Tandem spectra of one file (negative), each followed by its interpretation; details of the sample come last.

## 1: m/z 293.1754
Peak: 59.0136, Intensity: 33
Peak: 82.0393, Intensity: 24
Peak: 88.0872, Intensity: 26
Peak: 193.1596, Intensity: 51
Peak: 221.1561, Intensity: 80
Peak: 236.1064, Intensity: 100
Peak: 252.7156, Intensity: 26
The ion is C17H25O4-. This scan alone may not settle the call. The spectrum may be mixed. Elutes at 51 s. CE 30.

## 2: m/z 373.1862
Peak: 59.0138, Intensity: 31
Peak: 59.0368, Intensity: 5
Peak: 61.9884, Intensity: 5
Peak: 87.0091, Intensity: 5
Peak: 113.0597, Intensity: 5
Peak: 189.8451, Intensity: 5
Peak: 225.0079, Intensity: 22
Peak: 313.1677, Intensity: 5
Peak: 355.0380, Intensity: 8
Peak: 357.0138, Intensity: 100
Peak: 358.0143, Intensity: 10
Best ion formula, uncertain: C18H29O8-. This ion alone may not settle the call. Some main peaks are unassigned, so the spectrum may be mixed. The spectrum may be mixed. Elutes at 51 s. CE 30.

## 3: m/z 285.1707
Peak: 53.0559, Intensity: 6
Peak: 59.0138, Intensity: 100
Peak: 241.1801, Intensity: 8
Best ion formula, uncertain: C15H25O5-. The spectrum may be mixed. Elutes at 51 s. CE 30.
Peak formulas, by exact mass: m/z 59.0138 C2H3O2-; m/z 241.1801 C14H25O3-

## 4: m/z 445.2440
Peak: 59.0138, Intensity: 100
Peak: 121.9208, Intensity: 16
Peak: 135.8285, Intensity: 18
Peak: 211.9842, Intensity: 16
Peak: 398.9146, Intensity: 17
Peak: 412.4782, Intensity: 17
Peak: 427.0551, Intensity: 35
The ion is C22H37O9-. This ion alone may not settle the call. Some main peaks are unassigned, so the spectrum may be mixed. The spectrum may be mixed. Elutes at 51 s. CE 30.

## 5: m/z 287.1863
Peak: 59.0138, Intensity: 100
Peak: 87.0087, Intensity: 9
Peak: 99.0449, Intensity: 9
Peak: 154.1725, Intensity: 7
Best ion formula, uncertain: C15H27O5-. The spectrum may be mixed. Elutes at 51 s. CE 30.
Peak formulas, by exact mass: m/z 59.0138 C2H3O2-; m/z 87.0087 C3H3O3-; m/z 99.0449 C5H7O2-

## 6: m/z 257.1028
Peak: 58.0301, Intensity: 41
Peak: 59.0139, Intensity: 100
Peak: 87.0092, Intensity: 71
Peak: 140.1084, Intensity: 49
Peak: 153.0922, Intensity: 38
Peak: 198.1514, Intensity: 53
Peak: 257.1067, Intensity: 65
Best ion formula, uncertain: C12H17O6-. The spectrum may be mixed. Elutes at 52 s. CE 30.
Peak formulas, by exact mass: m/z 59.0139 C2H3O2-; m/z 87.0092 C3H3O3-; m/z 153.0922 C9H13O2-

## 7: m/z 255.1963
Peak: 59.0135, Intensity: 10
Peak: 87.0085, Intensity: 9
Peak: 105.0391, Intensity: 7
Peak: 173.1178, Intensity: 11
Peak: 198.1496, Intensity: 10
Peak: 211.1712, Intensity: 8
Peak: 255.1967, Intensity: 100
Best ion formula, uncertain: C15H27O3-. This scan alone may not settle the call. The spectrum may be mixed. Elutes at 52 s. CE 30.
Peak formulas, by exact mass: m/z 59.0135 C2H3O2-; m/z 87.0085 C3H3O3-; m/z 173.1178 C9H17O3-; m/z 211.1712 C13H23O2-; m/z 255.1967 C15H27O3- precursor

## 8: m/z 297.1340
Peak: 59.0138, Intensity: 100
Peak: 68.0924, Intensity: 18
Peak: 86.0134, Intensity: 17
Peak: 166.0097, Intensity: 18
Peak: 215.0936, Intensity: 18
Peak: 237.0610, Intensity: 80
Best ion formula, uncertain: C15H21O6-. The spectrum may be mixed. Elutes at 52 s. CE 30.

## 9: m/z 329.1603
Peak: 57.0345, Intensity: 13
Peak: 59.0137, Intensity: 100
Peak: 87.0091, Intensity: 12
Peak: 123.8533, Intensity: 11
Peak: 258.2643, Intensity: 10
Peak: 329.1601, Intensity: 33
Best ion formula, uncertain: C16H25O7-. The spectrum may be mixed. Elutes at 52 s. CE 30.
Peak formulas, by exact mass: m/z 57.0345 C3H5O-; m/z 59.0137 C2H3O2-; m/z 87.0091 C3H3O3-; m/z 329.1601 C16H25O7- precursor

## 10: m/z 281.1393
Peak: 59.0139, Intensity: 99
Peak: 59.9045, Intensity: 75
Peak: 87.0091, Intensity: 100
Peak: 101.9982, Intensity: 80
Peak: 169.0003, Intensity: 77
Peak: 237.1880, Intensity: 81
Best ion formula, uncertain: C15H21O5-. This ion alone may not settle the call. The spectrum may be mixed. Elutes at 52 s. CE 30.

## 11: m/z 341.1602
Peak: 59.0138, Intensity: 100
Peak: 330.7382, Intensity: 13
The ion is C17H25O7-. This scan alone may not settle the call. The spectrum may be mixed. Elutes at 52 s. CE 30.
Peak formulas, by exact mass: m/z 59.0138 C2H3O2-

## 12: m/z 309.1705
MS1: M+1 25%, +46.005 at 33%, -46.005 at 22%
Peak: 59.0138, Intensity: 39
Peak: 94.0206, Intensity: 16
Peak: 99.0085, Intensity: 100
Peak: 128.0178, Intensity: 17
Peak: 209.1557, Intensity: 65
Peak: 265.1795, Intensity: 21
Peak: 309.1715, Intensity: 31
Best ion formula, uncertain: C17H25O5-. Elutes at 52 s. CE 30.
Peak formulas, by exact mass: m/z 59.0138 C2H3O2-; m/z 99.0085 C4H3O3-; m/z 309.1715 C17H25O5- precursor

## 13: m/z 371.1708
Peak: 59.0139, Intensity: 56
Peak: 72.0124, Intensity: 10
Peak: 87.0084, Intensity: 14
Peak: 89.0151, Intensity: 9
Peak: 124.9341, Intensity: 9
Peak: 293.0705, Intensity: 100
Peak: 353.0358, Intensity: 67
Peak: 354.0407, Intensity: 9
Best ion formula, uncertain: C18H27O8-. This scan alone may not settle the call. Some main peaks are unassigned, so the spectrum may be mixed. The spectrum may be mixed. Elutes at 52 s. CE 30.

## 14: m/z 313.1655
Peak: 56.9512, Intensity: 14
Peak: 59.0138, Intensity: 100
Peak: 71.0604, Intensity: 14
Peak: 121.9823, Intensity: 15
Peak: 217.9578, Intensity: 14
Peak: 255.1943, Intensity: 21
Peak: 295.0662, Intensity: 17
Best ion formula, uncertain: C16H25O6-. This scan alone may not settle the call. The spectrum may be mixed. Elutes at 52 s. CE 30.
Peak formulas, by exact mass: m/z 59.0138 C2H3O2-

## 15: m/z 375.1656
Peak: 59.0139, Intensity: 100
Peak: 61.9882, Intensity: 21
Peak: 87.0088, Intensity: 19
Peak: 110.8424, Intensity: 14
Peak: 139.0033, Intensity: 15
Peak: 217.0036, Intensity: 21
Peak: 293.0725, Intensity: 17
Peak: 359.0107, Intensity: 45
Best ion formula, uncertain: C17H27O9-. This scan alone may not settle the call. The spectrum may be mixed. Elutes at 52 s. CE 30.
Peak formulas, by exact mass: m/z 59.0139 C2H3O2-; m/z 87.0088 C3H3O3-

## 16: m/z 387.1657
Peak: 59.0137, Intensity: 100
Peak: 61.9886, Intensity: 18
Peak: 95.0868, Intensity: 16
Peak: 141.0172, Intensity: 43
Best ion formula, uncertain: C18H27O9-. The spectrum may be mixed. Elutes at 53 s. CE 30.
Peak formulas, by exact mass: m/z 59.0137 C2H3O2-; m/z 95.0868 C7H11-

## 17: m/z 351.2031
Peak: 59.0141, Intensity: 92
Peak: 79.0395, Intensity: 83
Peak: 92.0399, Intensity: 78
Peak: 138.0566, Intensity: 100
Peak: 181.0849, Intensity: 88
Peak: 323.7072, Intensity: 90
Best ion formula, uncertain: C16H31O8-. This ion alone may not settle the call. Some main peaks are unassigned, so the spectrum may be mixed. The spectrum may be mixed. Elutes at 53 s. CE 30.

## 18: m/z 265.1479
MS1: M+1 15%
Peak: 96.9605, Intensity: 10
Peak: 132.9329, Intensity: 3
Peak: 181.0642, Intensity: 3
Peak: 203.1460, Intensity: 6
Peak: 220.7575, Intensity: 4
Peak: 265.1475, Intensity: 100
The ion is C12H25O4S-. This scan alone may not settle the call. Elutes at 53 s. CE 30.

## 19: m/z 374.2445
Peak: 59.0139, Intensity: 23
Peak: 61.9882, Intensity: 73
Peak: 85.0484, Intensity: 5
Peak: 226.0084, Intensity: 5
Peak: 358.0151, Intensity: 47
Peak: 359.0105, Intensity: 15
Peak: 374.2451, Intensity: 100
Likely magnesium adduct ion: MgC17H38N2O3S-. The spectrum may be mixed. Elutes at 53 s. CE 30.

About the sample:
Source: Caenorhabditis elegans
Acquired on: Thermo Orbitrap ID-X Tribrid
Genotype: osm-8(dr170) mutant
Medium: NGM plates with OP50, 51 mM NaCl
Material: whole worms (day 1 adults)
Method: negative mode lipidomics, C18
Time: day 1 adult
Sample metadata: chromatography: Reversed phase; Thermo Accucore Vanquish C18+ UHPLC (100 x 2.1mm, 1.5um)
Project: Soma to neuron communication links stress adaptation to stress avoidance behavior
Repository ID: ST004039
